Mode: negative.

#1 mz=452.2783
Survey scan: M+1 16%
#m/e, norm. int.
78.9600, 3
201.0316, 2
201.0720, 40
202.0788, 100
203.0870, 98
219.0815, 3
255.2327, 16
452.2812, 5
Likely formula C21H44NO7P ([M-H]-, ion C21H43NO7P-). Likely class: Glycerophospholipids. Retention 51 s. Collision energy 40.
Fragment ions: 452.2812: C21H43NO7P- (precursor); 255.2327: C16H31O2-

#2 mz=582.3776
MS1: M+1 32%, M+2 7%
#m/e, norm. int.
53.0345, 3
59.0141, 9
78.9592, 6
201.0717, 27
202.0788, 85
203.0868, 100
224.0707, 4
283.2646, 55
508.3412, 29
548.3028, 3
Likely the lipid LPC 18:0 (C26H54NO7P, [M+CH3COO]-). Retention 52 s. Collision energy 40.
Fragment ions: 508.3412: C25H51NO7P- (loss of C3H6O2); 283.2646: C18H35O2-; 78.9592: O3P-; 59.0141: C2H3O2-

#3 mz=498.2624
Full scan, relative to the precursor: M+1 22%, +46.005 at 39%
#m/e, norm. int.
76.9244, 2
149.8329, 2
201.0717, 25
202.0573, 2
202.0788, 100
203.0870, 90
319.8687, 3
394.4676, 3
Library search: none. Candidate ion formulas, none certain: C25H41NO7P-, score 0.83. If right, neutral C25H42NO7P, [M-H]-. Retention 51 s. Collision energy 40.

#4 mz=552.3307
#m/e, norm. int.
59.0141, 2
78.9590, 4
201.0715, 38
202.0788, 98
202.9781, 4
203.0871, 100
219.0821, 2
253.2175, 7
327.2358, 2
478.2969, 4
Tentative composition C26H51NO9P-. Likely class: Glycerophospholipids. The spectrum may be mixed. Retention 49 s. Collision energy 40.
Fragment ions: 253.2175: C16H29O2-; 78.9590: O3P-

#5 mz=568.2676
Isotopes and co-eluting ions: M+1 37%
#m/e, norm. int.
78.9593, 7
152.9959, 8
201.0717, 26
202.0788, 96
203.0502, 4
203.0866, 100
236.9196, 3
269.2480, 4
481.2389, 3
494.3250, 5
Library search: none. Candidate ion formulas, none certain: C28H43NO9P-, score 0.79. If right, neutral C28H44NO9P, [M-H]-. Assuming C28H43NO9P-: main product ions: 152.9959 C3H6O5P-, 78.9593 O3P-. Retention 51 s. Collision energy 40.

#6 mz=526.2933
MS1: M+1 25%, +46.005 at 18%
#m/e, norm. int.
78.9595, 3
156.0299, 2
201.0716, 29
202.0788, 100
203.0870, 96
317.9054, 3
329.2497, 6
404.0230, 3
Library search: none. Candidate ion formulas, none certain: C27H45NO7P-, score 0.89. If right, neutral C27H46NO7P, [M-H]-. Retention 50 s. Collision energy 40.

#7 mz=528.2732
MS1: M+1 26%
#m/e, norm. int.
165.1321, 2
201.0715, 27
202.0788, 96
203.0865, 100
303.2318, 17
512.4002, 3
Tentative composition C26H43NO8P-. Retention 50 s. Collision energy 40.
Structure candidates for C26H44NO8P [M-H]-, most likely first: CCCCCC=CCC=CCC=CCC=CCCCC(=O)OC(COC=O)COP(=O)(O)OCCN (in silico), p=13%; CCCCCC=CCC=CCC=CCC=CCCCC(=O)OCC(COP(=O)(O)OCCN)OC=O (in silico), p=3%; something else, p=84%

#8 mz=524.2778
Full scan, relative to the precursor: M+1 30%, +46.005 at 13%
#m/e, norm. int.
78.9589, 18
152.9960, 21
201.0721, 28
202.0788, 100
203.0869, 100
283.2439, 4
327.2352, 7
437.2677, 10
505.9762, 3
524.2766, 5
Tentative composition C27H43NO7P-. Likely class: Glycerophospholipids. Retention 50 s. Collision energy 40.
Fragment ions: 524.2766: C27H43NO7P- (precursor); 152.9960: C3H6O5P-; 78.9589: O3P-

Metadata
Acquired on: Thermo Orbitrap Exploris 120
Preparation in this study: Cells extracted with cold 80% methanol, sonicated, dried under nitrogen and reconstituted. HILIC ( Atlantis Premier BEH Z-HILIC) on Orbitrap Exploris 120, negative ESI, m/z 70-1050, MS2 HCD.
Sample: run type: pooled QC; material: Colon; chromatography: HILIC; Atlantis Premier BEH Z-HILIC Column (2.1 × 100 mm, 1.7 μm)
Dataset: Metabolic Flux Analysis of Glycolysis and the Pentose Phosphate Pathway Using U-¹³C-Glucose Stable Isotope Tracing in WT type and TIGAR-knockout HIEC-6 cells
Repository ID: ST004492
